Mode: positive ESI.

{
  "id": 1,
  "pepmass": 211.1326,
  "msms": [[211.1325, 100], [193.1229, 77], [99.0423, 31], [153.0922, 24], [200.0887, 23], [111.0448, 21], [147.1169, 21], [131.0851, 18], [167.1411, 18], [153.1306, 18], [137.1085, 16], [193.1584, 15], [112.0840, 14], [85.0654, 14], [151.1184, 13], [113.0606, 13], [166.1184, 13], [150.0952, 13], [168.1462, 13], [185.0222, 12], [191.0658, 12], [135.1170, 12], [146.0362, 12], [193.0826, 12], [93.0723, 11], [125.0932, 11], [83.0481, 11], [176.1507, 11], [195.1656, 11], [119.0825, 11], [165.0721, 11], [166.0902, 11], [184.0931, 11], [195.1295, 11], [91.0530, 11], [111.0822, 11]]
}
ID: Ion formula C12H19O3+; adduct and structure open. Retention 4.8 min.

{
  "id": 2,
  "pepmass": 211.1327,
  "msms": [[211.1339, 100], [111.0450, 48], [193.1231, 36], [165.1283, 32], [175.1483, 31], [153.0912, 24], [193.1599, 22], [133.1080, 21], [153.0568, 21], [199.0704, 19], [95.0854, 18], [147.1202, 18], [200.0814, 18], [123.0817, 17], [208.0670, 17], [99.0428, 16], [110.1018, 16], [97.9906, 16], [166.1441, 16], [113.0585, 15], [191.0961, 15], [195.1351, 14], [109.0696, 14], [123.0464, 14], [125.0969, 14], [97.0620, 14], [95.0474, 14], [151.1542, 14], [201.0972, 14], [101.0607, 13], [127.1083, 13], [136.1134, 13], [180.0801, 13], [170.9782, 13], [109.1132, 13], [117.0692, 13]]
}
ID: Ion formula C12H19O3+; adduct and structure open. Retention 4.8 min.

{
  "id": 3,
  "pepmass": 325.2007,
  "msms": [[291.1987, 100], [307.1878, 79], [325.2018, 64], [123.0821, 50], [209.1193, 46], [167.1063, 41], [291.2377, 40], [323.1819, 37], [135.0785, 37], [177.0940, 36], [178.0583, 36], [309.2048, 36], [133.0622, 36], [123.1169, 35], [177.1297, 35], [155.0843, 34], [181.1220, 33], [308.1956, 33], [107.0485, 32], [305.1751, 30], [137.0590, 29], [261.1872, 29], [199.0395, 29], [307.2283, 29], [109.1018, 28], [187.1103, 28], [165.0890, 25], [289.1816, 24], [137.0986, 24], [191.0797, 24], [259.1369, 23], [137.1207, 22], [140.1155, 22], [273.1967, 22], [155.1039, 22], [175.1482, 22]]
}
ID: Best ion formula, uncertain: C18H29O5+. This scan alone may not settle the call. Retention 4.8 min.

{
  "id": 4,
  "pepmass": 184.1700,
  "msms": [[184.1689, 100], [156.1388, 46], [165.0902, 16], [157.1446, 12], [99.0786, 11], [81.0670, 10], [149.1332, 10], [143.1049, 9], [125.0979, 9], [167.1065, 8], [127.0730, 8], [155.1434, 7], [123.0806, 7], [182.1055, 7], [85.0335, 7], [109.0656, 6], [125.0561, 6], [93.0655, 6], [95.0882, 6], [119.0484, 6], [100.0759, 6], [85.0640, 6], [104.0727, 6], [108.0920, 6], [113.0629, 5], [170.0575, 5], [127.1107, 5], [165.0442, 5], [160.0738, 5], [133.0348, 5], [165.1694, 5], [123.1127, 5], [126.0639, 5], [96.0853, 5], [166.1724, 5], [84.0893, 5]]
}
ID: Likely formula C11H21NO ([M+H]+, ion C11H22NO+). Retention 4.8 min.

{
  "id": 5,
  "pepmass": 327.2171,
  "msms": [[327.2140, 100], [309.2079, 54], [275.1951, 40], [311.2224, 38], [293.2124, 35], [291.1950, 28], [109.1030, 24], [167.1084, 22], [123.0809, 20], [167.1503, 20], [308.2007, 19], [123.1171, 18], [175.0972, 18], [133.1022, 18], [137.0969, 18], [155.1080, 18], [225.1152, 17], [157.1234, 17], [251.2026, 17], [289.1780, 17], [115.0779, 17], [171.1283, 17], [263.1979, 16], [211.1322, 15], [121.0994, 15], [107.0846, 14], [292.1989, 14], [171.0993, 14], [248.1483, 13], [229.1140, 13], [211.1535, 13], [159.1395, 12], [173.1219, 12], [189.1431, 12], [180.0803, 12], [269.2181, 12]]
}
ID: Losses from the precursor: 2 H2O to 291.1950. Small ions: 157.1234 C9H17O2+, 137.0969 C9H13O+, 133.1022 C10H13+, 123.1171 C9H15+, 123.0809 C8H11O+. Retention 4.8 min.

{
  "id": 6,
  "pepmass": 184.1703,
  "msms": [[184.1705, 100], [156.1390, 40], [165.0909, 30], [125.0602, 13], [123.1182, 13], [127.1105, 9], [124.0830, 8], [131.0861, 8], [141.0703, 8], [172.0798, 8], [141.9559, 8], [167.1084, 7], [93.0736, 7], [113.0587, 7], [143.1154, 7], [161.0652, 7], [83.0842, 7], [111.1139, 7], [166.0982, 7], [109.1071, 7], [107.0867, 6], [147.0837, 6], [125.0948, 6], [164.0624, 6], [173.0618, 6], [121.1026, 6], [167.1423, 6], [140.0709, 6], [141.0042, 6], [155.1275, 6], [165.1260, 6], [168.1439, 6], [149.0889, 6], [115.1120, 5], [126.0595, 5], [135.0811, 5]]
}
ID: Likely formula C11H21NO ([M+H]+, ion C11H22NO+). Retention 4.8 min.

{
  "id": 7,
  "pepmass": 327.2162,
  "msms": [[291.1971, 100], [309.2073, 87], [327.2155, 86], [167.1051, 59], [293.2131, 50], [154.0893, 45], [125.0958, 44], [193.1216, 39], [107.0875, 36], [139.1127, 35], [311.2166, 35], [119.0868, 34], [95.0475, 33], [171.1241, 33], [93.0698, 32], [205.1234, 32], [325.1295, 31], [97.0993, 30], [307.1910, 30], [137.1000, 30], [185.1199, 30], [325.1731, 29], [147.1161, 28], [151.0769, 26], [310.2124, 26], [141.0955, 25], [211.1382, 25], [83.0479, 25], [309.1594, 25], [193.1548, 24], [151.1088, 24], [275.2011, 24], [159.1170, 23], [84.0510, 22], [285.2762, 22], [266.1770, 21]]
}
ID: Best ion formula, uncertain: C18H31O5+. Retention 4.8 min.

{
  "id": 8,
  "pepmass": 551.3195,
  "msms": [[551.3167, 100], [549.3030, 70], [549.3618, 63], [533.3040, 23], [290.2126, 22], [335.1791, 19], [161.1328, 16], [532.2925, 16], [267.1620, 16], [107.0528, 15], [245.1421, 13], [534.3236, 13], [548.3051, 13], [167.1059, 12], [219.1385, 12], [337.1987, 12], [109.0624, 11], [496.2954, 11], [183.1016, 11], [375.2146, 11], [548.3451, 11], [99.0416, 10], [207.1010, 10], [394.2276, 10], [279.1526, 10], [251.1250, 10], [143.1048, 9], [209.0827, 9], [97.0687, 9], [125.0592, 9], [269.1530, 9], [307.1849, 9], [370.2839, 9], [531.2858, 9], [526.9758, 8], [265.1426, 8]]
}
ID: Best ion formula, uncertain: C28H48NaO9+. Retention 4.9 min.

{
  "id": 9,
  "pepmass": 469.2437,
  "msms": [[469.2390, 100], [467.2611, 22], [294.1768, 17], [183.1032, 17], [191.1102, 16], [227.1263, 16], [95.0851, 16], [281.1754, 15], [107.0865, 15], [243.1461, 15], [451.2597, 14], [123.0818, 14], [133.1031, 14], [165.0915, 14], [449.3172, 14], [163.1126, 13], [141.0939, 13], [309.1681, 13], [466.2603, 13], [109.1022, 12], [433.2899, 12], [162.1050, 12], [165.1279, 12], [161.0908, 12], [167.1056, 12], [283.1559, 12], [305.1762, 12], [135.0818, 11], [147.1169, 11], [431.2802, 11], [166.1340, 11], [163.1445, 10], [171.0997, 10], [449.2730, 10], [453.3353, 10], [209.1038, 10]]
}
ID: Best ion formula, uncertain: C22H38NaO9+. Another ion of the same compound would help confirm this. Retention 4.9 min.

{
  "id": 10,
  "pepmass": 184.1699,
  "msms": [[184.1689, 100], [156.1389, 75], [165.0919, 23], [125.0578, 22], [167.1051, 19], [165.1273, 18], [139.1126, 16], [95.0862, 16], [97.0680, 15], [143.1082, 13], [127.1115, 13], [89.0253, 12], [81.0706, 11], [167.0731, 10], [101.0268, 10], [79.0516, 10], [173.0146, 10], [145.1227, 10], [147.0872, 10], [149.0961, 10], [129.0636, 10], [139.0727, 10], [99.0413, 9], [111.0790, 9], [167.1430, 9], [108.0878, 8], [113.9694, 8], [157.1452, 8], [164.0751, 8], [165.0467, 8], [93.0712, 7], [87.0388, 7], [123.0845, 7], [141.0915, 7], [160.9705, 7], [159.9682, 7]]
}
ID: Likely formula C11H21NO ([M+H]+, ion C11H22NO+). Retention 4.9 min.

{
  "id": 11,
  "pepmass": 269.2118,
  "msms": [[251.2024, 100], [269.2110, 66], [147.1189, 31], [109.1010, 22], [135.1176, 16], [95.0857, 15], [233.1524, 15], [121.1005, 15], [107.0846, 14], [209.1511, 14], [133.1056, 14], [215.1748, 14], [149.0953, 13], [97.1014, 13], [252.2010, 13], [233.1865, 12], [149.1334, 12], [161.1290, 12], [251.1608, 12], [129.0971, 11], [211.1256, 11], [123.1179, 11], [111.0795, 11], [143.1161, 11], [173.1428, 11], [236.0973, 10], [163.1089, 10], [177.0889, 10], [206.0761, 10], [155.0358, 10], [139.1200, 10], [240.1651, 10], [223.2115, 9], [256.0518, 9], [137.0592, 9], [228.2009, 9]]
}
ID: Best ion formula, uncertain: C16H29O3+. Retention 4.9 min.

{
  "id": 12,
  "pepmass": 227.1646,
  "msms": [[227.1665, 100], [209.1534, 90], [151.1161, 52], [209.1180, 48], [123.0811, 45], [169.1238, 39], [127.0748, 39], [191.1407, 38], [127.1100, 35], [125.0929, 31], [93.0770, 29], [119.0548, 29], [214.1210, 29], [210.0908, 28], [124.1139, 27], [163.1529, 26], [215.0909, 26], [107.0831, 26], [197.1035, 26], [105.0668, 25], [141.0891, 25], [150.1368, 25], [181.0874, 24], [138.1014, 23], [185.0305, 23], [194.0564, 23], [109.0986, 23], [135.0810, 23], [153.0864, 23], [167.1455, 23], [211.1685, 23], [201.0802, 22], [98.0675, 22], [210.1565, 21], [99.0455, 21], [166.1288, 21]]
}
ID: Losses from the precursor: H2O to 209.1534. Small ions: 123.0811 C8H11O+. Retention 4.9 min.

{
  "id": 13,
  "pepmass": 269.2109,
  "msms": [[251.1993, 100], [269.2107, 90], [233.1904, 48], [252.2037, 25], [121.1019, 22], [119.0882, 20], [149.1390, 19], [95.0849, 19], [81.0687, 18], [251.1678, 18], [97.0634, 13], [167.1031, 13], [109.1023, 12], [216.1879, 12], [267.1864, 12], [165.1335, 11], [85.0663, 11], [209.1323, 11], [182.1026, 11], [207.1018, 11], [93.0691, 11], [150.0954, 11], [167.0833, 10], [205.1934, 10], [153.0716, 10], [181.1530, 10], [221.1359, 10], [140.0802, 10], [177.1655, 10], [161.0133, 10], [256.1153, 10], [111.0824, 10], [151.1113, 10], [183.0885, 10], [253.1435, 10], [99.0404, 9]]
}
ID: Ion formula C16H29O3+; adduct and structure open. Retention 4.9 min.

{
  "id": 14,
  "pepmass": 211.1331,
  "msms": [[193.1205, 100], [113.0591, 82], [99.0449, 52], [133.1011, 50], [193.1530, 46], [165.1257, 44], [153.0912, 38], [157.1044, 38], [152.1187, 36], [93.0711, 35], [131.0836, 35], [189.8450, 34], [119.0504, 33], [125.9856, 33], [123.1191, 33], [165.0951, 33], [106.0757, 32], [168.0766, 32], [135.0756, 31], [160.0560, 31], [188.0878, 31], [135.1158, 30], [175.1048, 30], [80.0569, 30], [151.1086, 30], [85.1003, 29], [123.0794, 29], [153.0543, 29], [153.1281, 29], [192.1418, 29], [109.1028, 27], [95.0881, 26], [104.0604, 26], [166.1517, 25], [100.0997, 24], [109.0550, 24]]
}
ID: Small ions: 153.1281 C10H17O+, 133.1011 C10H13+, 99.0449 C5H7O2+, 85.1003 C6H13+. Retention 5.0 min.

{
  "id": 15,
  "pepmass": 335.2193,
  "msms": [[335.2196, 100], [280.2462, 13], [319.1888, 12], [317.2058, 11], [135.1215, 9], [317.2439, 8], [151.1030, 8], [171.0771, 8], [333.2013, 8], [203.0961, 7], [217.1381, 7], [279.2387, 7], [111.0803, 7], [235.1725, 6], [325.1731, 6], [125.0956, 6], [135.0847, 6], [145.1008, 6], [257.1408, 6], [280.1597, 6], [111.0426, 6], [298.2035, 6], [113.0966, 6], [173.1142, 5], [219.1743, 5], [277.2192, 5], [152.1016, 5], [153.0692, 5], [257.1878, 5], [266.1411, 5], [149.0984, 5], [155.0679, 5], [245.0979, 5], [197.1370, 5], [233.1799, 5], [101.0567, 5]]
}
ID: Best ion formula, uncertain: C18H32NaO4+. Retention 5.0 min.

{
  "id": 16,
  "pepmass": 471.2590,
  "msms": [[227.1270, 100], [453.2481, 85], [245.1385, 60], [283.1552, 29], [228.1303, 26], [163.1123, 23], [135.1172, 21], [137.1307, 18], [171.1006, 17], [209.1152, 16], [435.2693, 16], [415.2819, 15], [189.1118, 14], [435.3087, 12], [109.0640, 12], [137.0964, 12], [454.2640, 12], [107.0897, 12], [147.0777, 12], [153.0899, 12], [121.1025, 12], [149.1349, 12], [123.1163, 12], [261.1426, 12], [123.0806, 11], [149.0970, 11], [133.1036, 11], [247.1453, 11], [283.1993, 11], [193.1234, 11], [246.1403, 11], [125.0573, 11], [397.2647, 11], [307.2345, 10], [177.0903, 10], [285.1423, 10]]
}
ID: Losses from the precursor: H2O to 453.2481. Small ions: 163.1123 C11H15O+, 149.0970 C10H13O+, 137.0964 C9H13O+, 135.1172 C10H15+, 123.1163 C9H15+. Ranked ion formulas (unconfirmed): C22H40NaO9+ (72% of fragment height); C23H36N4NaO5+ (75% of fragment height). Retention 5.0 min.

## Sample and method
Listed for the study as a whole: Homo sapiens, environmental samples
Acquired on: maXis
Preparation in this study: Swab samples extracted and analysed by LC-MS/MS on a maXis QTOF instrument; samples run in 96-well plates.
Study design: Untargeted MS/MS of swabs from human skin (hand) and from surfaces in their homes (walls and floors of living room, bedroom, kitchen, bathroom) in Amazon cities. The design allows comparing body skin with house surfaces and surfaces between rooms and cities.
Material: house wall surface
Data set: Amazon skin and environmental samples
MassIVE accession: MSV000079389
